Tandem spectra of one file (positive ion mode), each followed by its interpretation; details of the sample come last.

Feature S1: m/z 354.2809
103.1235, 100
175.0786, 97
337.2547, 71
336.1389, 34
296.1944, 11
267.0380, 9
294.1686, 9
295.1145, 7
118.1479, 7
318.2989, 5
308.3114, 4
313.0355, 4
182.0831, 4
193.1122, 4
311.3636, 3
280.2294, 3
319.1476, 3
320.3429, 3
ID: Mass differences fit NH3 to 337.2547. Low-mass fragments fit 103.1235 C5H15N2+. No confident formula. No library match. tR 85.6 min.

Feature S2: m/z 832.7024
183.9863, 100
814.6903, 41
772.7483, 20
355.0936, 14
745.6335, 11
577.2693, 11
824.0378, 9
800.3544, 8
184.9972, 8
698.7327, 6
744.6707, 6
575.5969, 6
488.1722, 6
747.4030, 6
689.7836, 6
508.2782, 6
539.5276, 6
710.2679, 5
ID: Mass differences fit H2O to 814.6903. Fragments: 814.6903 C51H92NO6+, 745.6335 C47H85O6+, 744.6707 C44H90NO7+. Best ion formula, uncertain: C51H94NO7+. tR 84.5 min.

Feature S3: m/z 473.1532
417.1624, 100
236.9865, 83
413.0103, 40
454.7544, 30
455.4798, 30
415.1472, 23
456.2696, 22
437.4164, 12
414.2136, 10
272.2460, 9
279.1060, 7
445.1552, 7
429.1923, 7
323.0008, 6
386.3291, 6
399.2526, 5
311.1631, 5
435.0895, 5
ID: Fragment formulas: 417.1624 C33H21+, 415.1472 C33H19+. Best ion formula, uncertain: C35H21O2+. tR 85.8 min.

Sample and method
Organism: Homo sapiens
Mass spectrometer: LTQ Orbitrap Velos
Method: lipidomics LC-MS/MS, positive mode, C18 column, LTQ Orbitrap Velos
Material: cultured lung cells, lipid extract
Treatment: pandemic H1N1 influenza virus (Cal04)
Strain: Calu-3
Extract: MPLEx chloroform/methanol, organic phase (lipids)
Time: 0 h
Project: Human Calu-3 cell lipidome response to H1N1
